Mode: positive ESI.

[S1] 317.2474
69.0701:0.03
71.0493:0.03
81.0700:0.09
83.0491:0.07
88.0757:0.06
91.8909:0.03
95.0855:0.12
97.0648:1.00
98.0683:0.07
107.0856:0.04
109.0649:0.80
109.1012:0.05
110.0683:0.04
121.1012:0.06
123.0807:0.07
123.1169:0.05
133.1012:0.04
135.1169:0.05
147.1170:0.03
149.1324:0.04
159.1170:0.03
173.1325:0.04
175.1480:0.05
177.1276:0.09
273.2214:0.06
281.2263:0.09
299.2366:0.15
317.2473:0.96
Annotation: Tentatively 20-hydroxypregn-4-en-3-one, CC(O)C1CCC2C3CCC4=CC(=O)CCC4(C)C3CCC12C (C21H32O2, [M+H]+). Likely class: Steroids and steroid derivatives. Elutes at 4.8 min.
Fragment ions: 81.0700 = C6H9+; 83.0491 = C5H7O+; 95.0855 = C7H11+; 97.0648 = C6H9O+; 109.0649 = C7H9O+; 109.1012 = C8H13+; 121.1012 = C9H13+; 123.0807 = C8H11O+; 123.1169 = C9H15+; 133.1012 = C10H13+; 135.1169 = C10H15+; 173.1325 = C13H17+; 175.1480 = C13H19+; 177.1276 = C12H17O+; 273.2214 = C19H29O+ loss of C2H4O; 281.2263 = C21H29+ loss of 2 H2O; 299.2366 = C21H31O+ loss of H2O; 317.2473 = C21H33O2+ precursor
Structure candidates for C21H32O2 [M+H]+, most likely first: 20-hydroxypregn-4-en-3-one, CC(O)C1CCC2C3CCC4=CC(=O)CCC4(C)C3CCC12C, p=0.56; Calusterone, CC1CC2=CC(=O)CCC2(C)C2CCC3(C)C(CCC3(C)O)C12, p=0.07; CC1CC2=CC(=O)CCC2(C)C2CCC3(C)C(O)CCC3C12C, p=0.04; not listed, p=0.33

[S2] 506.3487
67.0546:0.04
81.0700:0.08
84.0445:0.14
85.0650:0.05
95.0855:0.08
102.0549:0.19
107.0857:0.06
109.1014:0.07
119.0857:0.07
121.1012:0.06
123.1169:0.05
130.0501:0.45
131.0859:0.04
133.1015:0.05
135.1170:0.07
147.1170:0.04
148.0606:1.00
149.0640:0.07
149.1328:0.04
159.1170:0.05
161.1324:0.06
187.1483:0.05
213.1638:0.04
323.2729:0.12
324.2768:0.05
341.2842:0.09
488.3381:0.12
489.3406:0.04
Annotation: [M+H]+ of C29H47NO6; a weak lead is glutamylolithocholic acid, CC(CCC(=O)NC(CCC(=O)O)C(=O)O)C1CCC2C3CCC4CC(O)CCC4(C)C3CCC12C or something close to it. Elutes at 4.9 min.
Fragment ions: 81.0700 = C6H9+; 84.0445 = C4H6NO+; 85.0650 = C5H9O+; 95.0855 = C7H11+; 102.0549 = C4H8NO2+; 107.0857 = C8H11+; 109.1014 = C8H13+; 119.0857 = C9H11+; 121.1012 = C9H13+; 123.1169 = C9H15+; 130.0501 = C5H8NO3+; 131.0859 = C10H11+; 133.1015 = C10H13+; 135.1170 = C10H15+; 147.1170 = C11H15+; 148.0606 = C5H10NO4+; 159.1170 = C12H15+; 161.1324 = C12H17+; 187.1483 = C14H19+; 213.1638 = C16H21+; 323.2729 = C24H35+; 341.2842 = C24H37O+; 488.3381 = C29H46NO5+ loss of H2O
Structure candidates for C29H47NO6 [M+H]+, most likely first: glutamylolithocholic acid, CC(CCC(=O)NC(CCC(=O)O)C(=O)O)C1CCC2C3CCC4CC(O)CCC4(C)C3CCC12C, p=0.32; not listed, p=0.68

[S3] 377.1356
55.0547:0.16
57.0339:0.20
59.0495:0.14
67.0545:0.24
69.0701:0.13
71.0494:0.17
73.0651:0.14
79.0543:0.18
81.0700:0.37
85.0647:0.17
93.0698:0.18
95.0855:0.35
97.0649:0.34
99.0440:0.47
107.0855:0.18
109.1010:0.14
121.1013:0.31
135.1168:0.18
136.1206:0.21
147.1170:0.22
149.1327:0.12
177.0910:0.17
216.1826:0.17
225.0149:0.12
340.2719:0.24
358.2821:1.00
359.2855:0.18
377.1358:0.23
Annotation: Low-mass fragments fit 149.1327 C11H17+, 147.1170 C11H15+, 135.1168 C10H15+, 121.1013 C9H13+, 109.1010 C8H13+, 107.0855 C8H11+, 99.0440 C5H7O2+, 97.0649 C6H9O+, 95.0855 C7H11+, 93.0698 C7H9+, 85.0647 C5H9O+, 81.0700 C6H9+, 79.0543 C6H7+, 73.0651 C4H9O+, 71.0494 C4H7O+, 69.0701 C5H9+, 67.0545 C5H7+, 59.0495 C3H7O+, 57.0339 C3H5O+, 55.0547 C4H7+. Elutes at 4.9 min.

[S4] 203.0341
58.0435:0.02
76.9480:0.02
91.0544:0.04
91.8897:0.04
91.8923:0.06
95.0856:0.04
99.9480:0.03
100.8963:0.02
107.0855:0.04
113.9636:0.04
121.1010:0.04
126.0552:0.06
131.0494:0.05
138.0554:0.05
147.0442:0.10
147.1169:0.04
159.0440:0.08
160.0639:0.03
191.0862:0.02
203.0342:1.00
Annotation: Ion formula C11H7O4+; adduct and structure open. Possibly formed in the source. Elutes at 5.0 min.

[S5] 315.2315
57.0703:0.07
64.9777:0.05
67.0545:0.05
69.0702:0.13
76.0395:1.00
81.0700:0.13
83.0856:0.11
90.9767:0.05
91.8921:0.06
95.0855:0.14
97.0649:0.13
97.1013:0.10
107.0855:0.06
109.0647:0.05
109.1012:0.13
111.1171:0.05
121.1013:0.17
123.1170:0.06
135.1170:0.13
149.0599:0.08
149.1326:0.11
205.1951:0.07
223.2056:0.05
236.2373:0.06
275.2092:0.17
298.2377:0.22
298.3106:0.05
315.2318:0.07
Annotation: Ion formula probably C21H31O2+. Some main peaks are unassigned, so the spectrum may be mixed. Elutes at 5.2 min.

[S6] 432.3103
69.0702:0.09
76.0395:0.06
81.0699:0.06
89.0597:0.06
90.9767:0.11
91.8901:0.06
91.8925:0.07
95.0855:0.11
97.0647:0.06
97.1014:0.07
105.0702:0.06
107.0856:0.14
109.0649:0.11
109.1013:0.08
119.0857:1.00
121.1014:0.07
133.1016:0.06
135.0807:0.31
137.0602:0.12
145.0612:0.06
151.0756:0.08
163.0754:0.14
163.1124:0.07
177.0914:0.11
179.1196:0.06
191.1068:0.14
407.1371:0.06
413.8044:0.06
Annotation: Ion formula probably C26H42NO4+. Elutes at 5.2 min.
Fragment ions: 69.0702 = C5H9+; 76.0395 = C2H6NO2+; 81.0699 = C6H9+; 95.0855 = C7H11+; 97.0647 = C6H9O+; 97.1014 = C7H13+; 105.0702 = C8H9+; 107.0856 = C8H11+; 109.0649 = C7H9O+; 109.1013 = C8H13+; 119.0857 = C9H11+; 121.1014 = C9H13+; 133.1016 = C10H13+; 135.0807 = C9H11O+; 137.0602 = C8H9O2+; 151.0756 = C9H11O2+; 163.0754 = C10H11O2+; 163.1124 = C11H15O+; 177.0914 = C11H13O2+; 191.1068 = C12H15O2+

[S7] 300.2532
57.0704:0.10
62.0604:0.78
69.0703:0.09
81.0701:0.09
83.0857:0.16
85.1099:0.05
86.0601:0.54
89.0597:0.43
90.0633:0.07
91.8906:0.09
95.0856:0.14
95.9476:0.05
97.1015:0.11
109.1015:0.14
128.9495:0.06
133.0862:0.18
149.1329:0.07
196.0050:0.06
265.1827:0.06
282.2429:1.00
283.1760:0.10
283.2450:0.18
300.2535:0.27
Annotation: Likely formula C17H33NO3 ([M+H]+, ion C17H34NO3+). Elutes at 5.3 min.
Fragment ions: 57.0704 = C4H9+; 62.0604 = C2H8NO+; 69.0703 = C5H9+; 81.0701 = C6H9+; 83.0857 = C6H11+; 86.0601 = C4H8NO+; 95.0856 = C7H11+; 97.1015 = C7H13+; 109.1015 = C8H13+; 149.1329 = C11H17+; 282.2429 = C17H32NO2+ loss of H2O; 300.2535 = C17H34NO3+ precursor
Structure candidates for C17H33NO3 [M+H]+, most likely first: CCCCCCCCCCCCC(=O)CC(=O)NCCO (in silico), p=0.06; 2-[methyl(tetradecanoyl)amino]acetic acid, CCCCCCCCCCCCCC(=O)N(C)CC(=O)O, p=0.03; CCCCC(=O)CCCCCCCCCC(=O)NCCO (in silico), p=0.03; not listed, p=0.88

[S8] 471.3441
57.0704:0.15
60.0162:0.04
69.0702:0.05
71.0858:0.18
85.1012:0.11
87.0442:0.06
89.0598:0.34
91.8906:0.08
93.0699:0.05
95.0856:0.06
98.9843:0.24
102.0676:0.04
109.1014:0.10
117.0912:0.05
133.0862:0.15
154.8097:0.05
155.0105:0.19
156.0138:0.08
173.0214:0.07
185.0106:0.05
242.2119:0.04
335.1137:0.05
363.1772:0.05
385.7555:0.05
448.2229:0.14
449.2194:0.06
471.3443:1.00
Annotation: Likely formula C28H48O4 ([M+Na]+, ion C28H48NaO4+). Another ion of the same compound would help confirm this. Elutes at 5.9 min.
Fragment ions: 57.0704 = C4H9+; 69.0702 = C5H9+; 71.0858 = C5H11+; 85.1012 = C6H13+; 87.0442 = C4H7O2+; 93.0699 = C7H9+; 95.0856 = C7H11+; 109.1014 = C8H13+; 117.0912 = C6H13O2+; 173.0214 = C8H6NaO3+; 471.3443 = C28H48NaO4+ precursor

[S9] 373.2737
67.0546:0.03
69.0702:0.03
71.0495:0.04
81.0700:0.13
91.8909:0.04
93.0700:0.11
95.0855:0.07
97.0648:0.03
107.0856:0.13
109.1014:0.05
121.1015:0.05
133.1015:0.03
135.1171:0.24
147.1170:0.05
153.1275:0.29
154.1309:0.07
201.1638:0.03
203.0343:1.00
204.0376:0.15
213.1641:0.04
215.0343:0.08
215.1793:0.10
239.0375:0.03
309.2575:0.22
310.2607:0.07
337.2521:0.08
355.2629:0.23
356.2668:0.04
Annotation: Ion formula C24H37O3+; adduct and structure open. Elutes at 6.1 min.
Fragment ions: 71.0495 = C4H7O+; 81.0700 = C6H9+; 93.0700 = C7H9+; 95.0855 = C7H11+; 107.0856 = C8H11+; 109.1014 = C8H13+; 121.1015 = C9H13+; 135.1171 = C10H15+; 147.1170 = C11H15+; 153.1275 = C10H17O+; 215.1793 = C16H23+; 309.2575 = C23H33+ loss of CH2O2 + H2O; 337.2521 = C24H33O+ loss of 2 H2O; 355.2629 = C24H35O2+ loss of H2O

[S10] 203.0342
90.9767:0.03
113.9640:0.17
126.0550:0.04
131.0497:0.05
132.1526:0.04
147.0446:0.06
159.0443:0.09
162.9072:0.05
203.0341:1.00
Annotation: Ion formula probably C11H7O4+. Elutes at 6.2 min.

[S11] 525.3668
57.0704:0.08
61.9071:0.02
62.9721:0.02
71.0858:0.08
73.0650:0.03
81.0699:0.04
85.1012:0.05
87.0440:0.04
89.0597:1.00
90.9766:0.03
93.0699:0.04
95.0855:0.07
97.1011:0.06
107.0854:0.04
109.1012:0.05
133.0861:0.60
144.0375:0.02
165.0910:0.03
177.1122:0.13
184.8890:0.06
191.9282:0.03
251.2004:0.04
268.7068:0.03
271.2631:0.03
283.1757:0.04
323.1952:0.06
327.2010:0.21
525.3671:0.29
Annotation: Formula candidates: C25H54N2O7P+, score 0.09. Low-mass fragments fit 133.0861 C6H13O3+, 109.1012 C8H13+, 97.1011 C7H13+, 95.0855 C7H11+, 89.0597 C4H9O2+, 85.1012 C6H13+, 71.0858 C5H11+, 57.0704 C4H9+. Elutes at 6.3 min.

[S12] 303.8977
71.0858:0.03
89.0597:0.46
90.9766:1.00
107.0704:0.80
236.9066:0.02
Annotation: Low-mass fragments fit 89.0597 C4H9O2+. Elutes at 6.4 min.

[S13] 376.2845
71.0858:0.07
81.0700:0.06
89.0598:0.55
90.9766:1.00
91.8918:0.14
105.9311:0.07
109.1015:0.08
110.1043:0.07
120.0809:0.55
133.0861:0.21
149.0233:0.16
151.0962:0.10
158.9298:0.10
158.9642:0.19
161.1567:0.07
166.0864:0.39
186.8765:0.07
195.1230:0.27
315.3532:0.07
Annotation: Ion formula probably C23H38NO3+. Elutes at 6.4 min.
Fragment ions: 71.0858 = C5H11+; 81.0700 = C6H9+; 109.1015 = C8H13+; 120.0809 = C8H10N+; 149.0233 = C8H5O3+; 166.0864 = C9H12NO2+
Structure candidates for C23H37NO3 [M+H]+, most likely first: N-Tetradecanoylphenylalanine, CCCCCCCCCCCCCC(=O)NC(Cc1ccccc1)C(=O)O, p=0.11; not listed, p=0.89

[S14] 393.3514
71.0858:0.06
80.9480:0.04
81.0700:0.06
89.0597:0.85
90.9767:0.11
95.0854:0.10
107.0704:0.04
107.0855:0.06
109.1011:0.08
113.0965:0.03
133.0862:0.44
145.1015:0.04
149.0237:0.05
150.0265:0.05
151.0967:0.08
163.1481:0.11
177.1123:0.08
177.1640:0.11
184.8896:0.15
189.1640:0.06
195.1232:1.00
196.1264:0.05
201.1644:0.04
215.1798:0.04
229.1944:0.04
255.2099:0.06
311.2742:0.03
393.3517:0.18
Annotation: Ion formula C29H45+; adduct and structure open. Another ion of the same compound would help confirm this. Some main peaks are unassigned, so the spectrum may be mixed. Elutes at 6.8 min.

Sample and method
Source: Homo sapiens
Mass spectrometer: Q Exactive
Preparation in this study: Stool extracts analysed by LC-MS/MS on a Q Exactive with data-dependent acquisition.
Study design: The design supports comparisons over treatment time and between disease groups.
Clinical group: Crohn's disease
Material: feces
Time: week 2
Project: Untargeted Metabolomics Samples UCSD
